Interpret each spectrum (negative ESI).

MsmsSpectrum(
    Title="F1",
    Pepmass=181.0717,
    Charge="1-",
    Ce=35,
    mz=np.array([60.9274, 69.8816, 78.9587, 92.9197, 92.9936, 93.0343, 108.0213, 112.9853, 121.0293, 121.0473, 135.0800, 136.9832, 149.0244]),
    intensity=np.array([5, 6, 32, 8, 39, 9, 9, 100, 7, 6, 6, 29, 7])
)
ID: Tentative composition C6H13O6-. Much of the strong signal is not assigned to this ion. Retention time: 8.8 min.

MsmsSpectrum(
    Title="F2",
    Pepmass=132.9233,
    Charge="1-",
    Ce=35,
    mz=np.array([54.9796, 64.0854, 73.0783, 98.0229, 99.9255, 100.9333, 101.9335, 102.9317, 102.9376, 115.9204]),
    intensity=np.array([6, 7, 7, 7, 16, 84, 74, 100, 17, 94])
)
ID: Reads as inorganic or metal-containing ion. (p = 0.80). Retention time: 8.8 min.

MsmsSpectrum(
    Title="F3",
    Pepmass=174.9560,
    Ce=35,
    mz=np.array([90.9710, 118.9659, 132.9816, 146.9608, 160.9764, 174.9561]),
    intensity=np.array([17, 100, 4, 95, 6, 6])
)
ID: Likely calcium adduct ion: CaC3H3O6-. (p = 0.89). Retention time: 8.8 min.

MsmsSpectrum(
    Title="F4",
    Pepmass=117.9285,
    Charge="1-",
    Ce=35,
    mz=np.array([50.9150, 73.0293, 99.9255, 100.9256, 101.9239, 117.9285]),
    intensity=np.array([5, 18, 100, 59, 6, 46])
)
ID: Reads as inorganic or metal-containing ion. (p = 0.80). Retention time: 8.8 min.

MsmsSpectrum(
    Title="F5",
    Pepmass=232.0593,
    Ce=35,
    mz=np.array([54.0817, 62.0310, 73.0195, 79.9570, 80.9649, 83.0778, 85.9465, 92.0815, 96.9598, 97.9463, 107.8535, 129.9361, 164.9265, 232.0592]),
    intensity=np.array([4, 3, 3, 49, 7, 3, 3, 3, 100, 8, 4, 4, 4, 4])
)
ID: Reads as inorganic or metal-containing ion. (p = 0.80). Retention time: 8.8 min.

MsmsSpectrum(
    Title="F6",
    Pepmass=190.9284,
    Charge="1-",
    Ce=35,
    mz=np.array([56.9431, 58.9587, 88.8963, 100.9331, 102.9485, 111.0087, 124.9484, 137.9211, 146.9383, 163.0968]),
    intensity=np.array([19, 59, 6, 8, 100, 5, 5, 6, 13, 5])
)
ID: Reads as inorganic or metal-containing ion. (p = 0.80). Retention time: 8.8 min.

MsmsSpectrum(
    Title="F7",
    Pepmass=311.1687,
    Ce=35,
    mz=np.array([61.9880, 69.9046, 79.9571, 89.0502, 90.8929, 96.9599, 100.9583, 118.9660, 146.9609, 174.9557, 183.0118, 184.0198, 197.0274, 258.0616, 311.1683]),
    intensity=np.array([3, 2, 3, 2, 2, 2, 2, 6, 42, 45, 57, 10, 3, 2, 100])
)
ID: The ion is C17H27O3S-. Retention time: 8.8 min.

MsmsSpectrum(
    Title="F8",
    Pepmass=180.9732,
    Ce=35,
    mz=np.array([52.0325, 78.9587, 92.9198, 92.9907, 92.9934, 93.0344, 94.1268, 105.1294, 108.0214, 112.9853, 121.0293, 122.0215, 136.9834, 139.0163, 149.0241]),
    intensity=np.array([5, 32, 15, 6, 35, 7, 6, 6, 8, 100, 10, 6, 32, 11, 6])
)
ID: Tentatively Trifluoroacetic acid, O=C(O)C(F)(F)F (C2HF3O2, [M-H+HCOONa]-). Another ion of the same compound would help confirm this. (p = 0.70) The spectrum may be mixed. Retention time: 8.8 min.
Annotated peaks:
m/z 136.9834 C2HF3NaO2- (CO2 lost)
m/z 112.9853 C2F3O2- (CHNaO2 lost)

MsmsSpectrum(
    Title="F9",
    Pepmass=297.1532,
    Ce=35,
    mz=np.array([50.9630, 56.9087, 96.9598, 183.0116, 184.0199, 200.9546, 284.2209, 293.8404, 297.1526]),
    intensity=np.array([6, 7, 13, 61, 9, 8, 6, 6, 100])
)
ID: [M-H]- of C16H26O3S; a weak lead is 4-decan-3-ylbenzenesulfonic acid, CCCCCCCC(CC)c1ccc(S(=O)(=O)O)cc1 or something close to it. Likely class: Benzene and substituted derivatives. A better scan would help confirm this. (p = 0.50). Retention time: 8.8 min.
Annotated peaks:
m/z 297.1526 C16H25O3S- (precursor)
m/z 184.0199 C8H8O3S-•
m/z 183.0116 C8H7O3S-

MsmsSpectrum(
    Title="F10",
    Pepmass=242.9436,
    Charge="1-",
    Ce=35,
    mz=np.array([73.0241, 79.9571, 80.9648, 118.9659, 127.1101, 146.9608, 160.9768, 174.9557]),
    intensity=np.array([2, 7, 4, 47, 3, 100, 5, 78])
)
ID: Reads as inorganic or metal-containing ion. A better scan would help confirm this. (p = 0.78). Retention time: 8.8 min.

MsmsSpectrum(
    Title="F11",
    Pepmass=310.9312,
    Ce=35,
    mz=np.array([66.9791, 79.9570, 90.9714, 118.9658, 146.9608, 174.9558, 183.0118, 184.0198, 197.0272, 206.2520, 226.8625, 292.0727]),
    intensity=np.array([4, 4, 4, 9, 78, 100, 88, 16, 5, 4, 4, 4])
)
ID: Reads as inorganic or metal-containing ion. (p = 0.80) The spectrum may be mixed. Retention time: 8.8 min.

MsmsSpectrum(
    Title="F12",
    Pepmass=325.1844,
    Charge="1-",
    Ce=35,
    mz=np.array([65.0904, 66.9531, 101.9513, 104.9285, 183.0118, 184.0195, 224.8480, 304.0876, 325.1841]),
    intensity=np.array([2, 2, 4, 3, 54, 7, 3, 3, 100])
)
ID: C18H29O3S-; most likely C18H30O3S as [M-H]-. No structure assigned. Likely class: Benzene and substituted derivatives. A better scan would help confirm this. (p = 0.93). Retention time: 8.8 min.
Possible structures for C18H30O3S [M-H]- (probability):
4-dodecan-3-ylbenzenesulfonic acid, CCCCCCCCCC(CC)c1ccc(S(=O)(=O)O)cc1, p=16%
4-dodecan-6-ylbenzenesulfonic acid, CCCCCCC(CCCCC)c1ccc(S(=O)(=O)O)cc1, p=11%
4-dodecan-2-ylbenzenesulfonic acid, CCCCCCCCCCC(C)c1ccc(S(=O)(=O)O)cc1, p=6%
Dodecylbenzenesulfonic acid, CCCCCCCCCCCCc1ccc(S(=O)(=O)O)cc1, p=5%
something else, p=62%
Annotated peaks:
m/z 325.1841 C18H29O3S- (precursor)
m/z 184.0195 C8H8O3S-•
m/z 183.0118 C8H7O3S-

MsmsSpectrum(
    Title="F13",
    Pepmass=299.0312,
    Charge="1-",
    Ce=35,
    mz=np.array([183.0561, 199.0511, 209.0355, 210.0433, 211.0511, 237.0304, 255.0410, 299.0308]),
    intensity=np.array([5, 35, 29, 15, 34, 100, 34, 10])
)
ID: Tentatively Cinnabarinic acid, Nc1c(C(=O)O)c2nc3c(C(=O)O)cccc3oc-2cc1=O (C14H8N2O6, [M-H]-). Likely class: Diazanaphthalenes. (p = 0.51). Retention time: 8.8 min.
Possible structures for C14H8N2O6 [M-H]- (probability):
Cinnabarinic acid, Nc1c(C(=O)O)c2nc3c(C(=O)O)cccc3oc-2cc1=O, p=51%
something else, p=49%
Annotated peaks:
m/z 299.0308 C14H7N2O6- (precursor)
m/z 255.0410 C13H7N2O4- (CO2 lost)
m/z 211.0511 C12H7N2O2- (C2O4 lost)
m/z 199.0511 C11H7N2O2- (C3O4 lost)
m/z 183.0561 C11H7N2O-

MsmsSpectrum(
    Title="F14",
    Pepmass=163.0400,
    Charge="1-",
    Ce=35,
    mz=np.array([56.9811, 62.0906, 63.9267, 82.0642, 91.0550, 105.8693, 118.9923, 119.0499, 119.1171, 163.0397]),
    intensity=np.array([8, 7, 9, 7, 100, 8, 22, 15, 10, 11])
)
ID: Tentatively Phenylpyruvic acid, O=C(O)C(=O)Cc1ccccc1 (C9H8O3, [M-H]-). Likely class: Benzene and substituted derivatives. A better scan would help confirm this. (p = 0.63). Retention time: 8.8 min.
Possible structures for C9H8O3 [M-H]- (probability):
Phenylpyruvic acid, O=C(O)C(=O)Cc1ccccc1, p=63%
something else, p=37%
Annotated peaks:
m/z 163.0397 C9H7O3- (precursor)
m/z 119.0499 C8H7O- (CO2 lost)
m/z 91.0550 C7H7- (C2O3 lost)

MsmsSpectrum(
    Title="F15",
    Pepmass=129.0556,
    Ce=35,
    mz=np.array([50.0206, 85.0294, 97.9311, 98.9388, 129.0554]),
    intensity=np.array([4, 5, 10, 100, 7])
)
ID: Tentative composition C6H9O3-. A better scan would help confirm this. Much of the strong signal is not assigned to this ion. Retention time: 8.8 min.

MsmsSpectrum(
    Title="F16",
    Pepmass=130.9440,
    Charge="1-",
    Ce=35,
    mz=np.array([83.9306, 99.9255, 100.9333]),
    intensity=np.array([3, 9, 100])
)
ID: Reads as inorganic or metal-containing ion. (p = 0.80). Retention time: 8.8 min.

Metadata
Organism: Homo sapiens
Mass spectrometer: Thermo Fusion Tribrid Orbitrap
Material: colon biopsy
Treatment: after FMT-AID
Clinical group: ulcerative colitis
Sample: sample source: Biopsy; chromatography: Reversed phase; ACQUITY UPLC CSH C18 (100 x 1 mm, 1.7 um); factor: Post-FMT
Title: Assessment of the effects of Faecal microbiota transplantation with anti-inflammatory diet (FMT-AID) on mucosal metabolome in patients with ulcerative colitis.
